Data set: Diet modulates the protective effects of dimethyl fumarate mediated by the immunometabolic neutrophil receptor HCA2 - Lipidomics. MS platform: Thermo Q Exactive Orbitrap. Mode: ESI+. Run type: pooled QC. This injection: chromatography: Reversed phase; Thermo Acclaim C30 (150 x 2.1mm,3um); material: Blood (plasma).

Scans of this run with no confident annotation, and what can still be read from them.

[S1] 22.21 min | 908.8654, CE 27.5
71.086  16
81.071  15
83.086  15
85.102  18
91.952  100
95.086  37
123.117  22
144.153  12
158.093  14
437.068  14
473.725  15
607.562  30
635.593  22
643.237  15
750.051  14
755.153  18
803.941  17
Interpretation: Best ion formula, uncertain: C57H114NO6+.

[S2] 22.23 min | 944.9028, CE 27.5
69.070  38 C5H9+
71.086  100 C5H11+
81.070  35 C6H9+
83.086  36 C6H11+
85.101  84 C6H13+
91.949  20
95.086  36 C7H11+
97.101  56 C7H13+
109.102  25 C8H13+
111.117  32 C8H15+
113.133  10 C8H17+
123.117  11 C9H15+
369.351  13 C27H45+
575.501  13
582.457  10
645.631  12
647.641  41
761.582  9
Interpretation: Best ion formula, uncertain: C61H118NO5+.

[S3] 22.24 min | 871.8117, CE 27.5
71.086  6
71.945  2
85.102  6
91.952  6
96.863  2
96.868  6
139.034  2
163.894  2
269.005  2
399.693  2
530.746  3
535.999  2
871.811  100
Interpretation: Best ion formula, uncertain: C55H108NaO5+. A better scan would help confirm this.

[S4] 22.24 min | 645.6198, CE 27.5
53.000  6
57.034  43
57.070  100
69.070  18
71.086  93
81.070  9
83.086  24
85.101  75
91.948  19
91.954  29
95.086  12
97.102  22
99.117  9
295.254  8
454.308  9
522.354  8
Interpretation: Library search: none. Ranked ion formulas (unconfirmed): C43H81O3+ (score 0.73, explains 73%). If C43H81O3+: fragments: 99.117 C7H15+, 97.102 C7H13+, 95.086 C7H11+, 85.101 C6H13+, 83.086 C6H11+, 81.070 C6H9+, 71.086 C5H11+, 69.070 C5H9+, 57.070 C4H9+, 57.034 C3H5O+.

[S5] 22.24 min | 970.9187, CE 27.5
68.026  17
68.093  19
69.070  21 C5H9+
71.086  87 C5H11+
75.906  17
85.102  70 C6H13+
91.951  100
95.086  25 C7H11+
97.102  56 C7H13+
99.964  19
109.102  32 C8H13+
111.117  22 C8H15+
155.988  21
318.886  24
Interpretation: Best ion formula, uncertain: C63H120NO5+.

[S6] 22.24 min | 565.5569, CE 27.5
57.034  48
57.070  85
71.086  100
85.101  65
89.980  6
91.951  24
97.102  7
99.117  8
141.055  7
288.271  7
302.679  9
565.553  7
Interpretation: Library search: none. Ranked ion formulas (unconfirmed): C37H73O3+ (score 0.78, explains 76%). The first would be C37H72O3 as [M+H]+. If C37H73O3+: peaks explained: 99.117 C7H15+, 97.102 C7H13+, 85.101 C6H13+, 71.086 C5H11+, 57.070 C4H9+, 57.034 C3H5O+.

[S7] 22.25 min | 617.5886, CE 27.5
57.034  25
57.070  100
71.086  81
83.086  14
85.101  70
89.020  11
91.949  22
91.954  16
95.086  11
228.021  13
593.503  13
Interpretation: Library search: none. Ranked ion formulas (unconfirmed): C41H77O3+ (score 0.61, explains 73%). The first would be C41H76O3 as [M+H]+. If C41H77O3+: fragments: 95.086 C7H11+, 85.101 C6H13+, 83.086 C6H11+, 71.086 C5H11+, 57.070 C4H9+, 57.034 C3H5O+.

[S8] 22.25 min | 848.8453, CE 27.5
69.070  50 C5H9+
71.086  24 C5H11+
78.887  21
83.086  74 C6H11+
85.101  37 C6H13+
91.951  100
95.086  22 C7H11+
97.102  66 C7H13+
111.118  43 C8H15+
121.101  33 C9H13+
299.357  25
380.282  22
396.826  27
575.507  35
631.509  25
Interpretation: Best ion formula, uncertain: C55H110NO4+. This ion alone may not settle the call.

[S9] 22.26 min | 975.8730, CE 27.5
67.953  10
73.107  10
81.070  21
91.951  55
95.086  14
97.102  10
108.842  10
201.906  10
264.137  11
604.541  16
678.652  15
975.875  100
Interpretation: Best ion formula, uncertain: C63H116NaO5+. This ion alone may not settle the call. The spectrum may be mixed.

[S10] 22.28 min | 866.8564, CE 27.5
71.086  100 C5H11+
75.062  12
85.101  82 C6H13+
90.879  12
91.949  68
240.969  25
551.506  16
593.592  34 C39H77O3+
Interpretation: Ion C55H112NO5+, likely [M+NH4]+ of C55H108O5; structure open.

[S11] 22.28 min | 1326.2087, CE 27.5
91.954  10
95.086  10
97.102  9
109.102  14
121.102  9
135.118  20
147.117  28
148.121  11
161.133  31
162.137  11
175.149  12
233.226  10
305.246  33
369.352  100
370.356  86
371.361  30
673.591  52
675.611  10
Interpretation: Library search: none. Formula: undetermined. Small ions: 161.133 C12H17+, 147.117 C11H15+, 135.118 C10H15+, 121.102 C9H13+, 109.102 C8H13+, 97.102 C7H13+, 95.086 C7H11+.

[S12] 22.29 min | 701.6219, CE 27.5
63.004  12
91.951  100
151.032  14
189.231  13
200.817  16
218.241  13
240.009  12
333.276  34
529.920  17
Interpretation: Ion formula C47H82NaO2+; adduct and structure open. This ion alone may not settle the call. Some main peaks are unassigned, so the spectrum may be mixed.

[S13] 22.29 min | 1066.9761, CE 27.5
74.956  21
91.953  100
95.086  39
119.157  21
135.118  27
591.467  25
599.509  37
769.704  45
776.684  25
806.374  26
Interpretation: Best ion formula, uncertain: C69H128NO6+.

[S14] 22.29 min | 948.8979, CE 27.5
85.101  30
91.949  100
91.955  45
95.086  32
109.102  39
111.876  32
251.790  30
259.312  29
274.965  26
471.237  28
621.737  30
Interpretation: Best ion formula, uncertain: C60H118NO6+. A better scan would help confirm this. Some main peaks are unassigned, so the spectrum may be mixed.

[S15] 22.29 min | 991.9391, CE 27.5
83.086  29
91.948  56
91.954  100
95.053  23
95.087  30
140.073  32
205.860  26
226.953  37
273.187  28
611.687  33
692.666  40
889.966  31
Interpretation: Ion formula C62H123N2O6+; adduct and structure open. This ion alone may not settle the call. Some main peaks are unassigned, so the spectrum may be mixed.

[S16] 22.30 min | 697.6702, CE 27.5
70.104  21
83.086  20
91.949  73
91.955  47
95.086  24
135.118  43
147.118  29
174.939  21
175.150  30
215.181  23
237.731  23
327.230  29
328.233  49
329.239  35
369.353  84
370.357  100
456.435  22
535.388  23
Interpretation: Best ion formula, uncertain: C47H86NO2+. The selected precursor is its M+1 isotope peak. The spectrum may be mixed.

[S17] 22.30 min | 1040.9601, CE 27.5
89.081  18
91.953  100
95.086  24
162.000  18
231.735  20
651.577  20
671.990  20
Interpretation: Best ion formula, uncertain: C67H126NO6+. Some main peaks are unassigned, so the spectrum may be mixed.

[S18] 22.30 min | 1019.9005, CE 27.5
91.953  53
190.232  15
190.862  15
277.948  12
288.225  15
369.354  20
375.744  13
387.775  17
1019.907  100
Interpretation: Ion formula C65H120NaO6+; adduct and structure open. This ion alone may not settle the call. Some main peaks are unassigned, so the spectrum may be mixed.

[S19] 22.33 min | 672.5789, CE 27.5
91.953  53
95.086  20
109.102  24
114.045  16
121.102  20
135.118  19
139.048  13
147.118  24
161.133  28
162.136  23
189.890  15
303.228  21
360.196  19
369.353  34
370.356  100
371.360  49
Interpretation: A weak lead: CE 18:2, C45H76O2, [M+Na]+. The selected precursor is its M+1 isotope peak. The spectrum may be mixed.

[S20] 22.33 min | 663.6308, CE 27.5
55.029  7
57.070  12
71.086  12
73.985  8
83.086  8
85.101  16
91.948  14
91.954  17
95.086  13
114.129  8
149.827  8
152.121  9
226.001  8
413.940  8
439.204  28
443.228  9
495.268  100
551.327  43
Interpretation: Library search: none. Formula: undetermined. Small ions: 114.129 C7H16N+, 95.086 C7H11+, 85.101 C6H13+, 83.086 C6H11+, 71.086 C5H11+, 57.070 C4H9+, 55.029 C2H3N2+. The spectrum may be mixed.

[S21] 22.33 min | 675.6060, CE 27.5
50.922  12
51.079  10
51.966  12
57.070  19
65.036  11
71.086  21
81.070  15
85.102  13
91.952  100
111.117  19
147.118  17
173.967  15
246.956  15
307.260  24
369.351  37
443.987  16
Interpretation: Best ion formula, uncertain: C47H79O2+. A better scan would help confirm this. Some main peaks are unassigned, so the spectrum may be mixed.

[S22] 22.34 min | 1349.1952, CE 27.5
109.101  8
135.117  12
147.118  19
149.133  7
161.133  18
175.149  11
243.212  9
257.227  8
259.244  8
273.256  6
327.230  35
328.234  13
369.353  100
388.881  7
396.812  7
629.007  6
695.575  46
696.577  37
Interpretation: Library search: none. Formula: undetermined. Small ions: 161.133 C12H17+, 149.133 C11H17+, 147.118 C11H15+, 135.117 C10H15+, 109.101 C8H13+. The spectrum may be mixed.

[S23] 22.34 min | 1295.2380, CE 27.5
91.949  45
91.955  31
95.086  9 C7H11+
147.118  20 C11H15+
161.133  18 C12H17+
189.166  10
203.180  9 C15H23+
233.227  10 C17H29+
243.213  12 C18H27+
259.244  10 C19H31+
369.352  100 C27H45+
370.354  9
390.657  8
757.429  9
848.014  8
1092.260  9
1242.913  10
1274.516  10
Interpretation: [2M+NH4]+ of C44H78O2; probably CCCCCCCCCCCCCCCCC(=O)OC1CCC2(C)C(=CCC3C2CCC2(C)C(C(C)CCCC(C)C)CCC32)C1 or a near isomer. This ion alone may not settle the call.

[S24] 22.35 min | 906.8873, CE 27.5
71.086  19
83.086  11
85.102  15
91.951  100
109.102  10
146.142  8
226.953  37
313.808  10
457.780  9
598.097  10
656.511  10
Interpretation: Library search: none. Formula: undetermined. Small ions: 146.142 C5H16N5+, 109.102 C8H13+, 85.102 C6H13+, 83.086 C6H11+, 71.086 C5H11+.

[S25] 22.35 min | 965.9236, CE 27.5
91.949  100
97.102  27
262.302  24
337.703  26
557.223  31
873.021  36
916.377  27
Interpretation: Ion formula C60H121N2O6+; adduct and structure open. This ion alone may not settle the call. Some main peaks are unassigned, so the spectrum may be mixed.
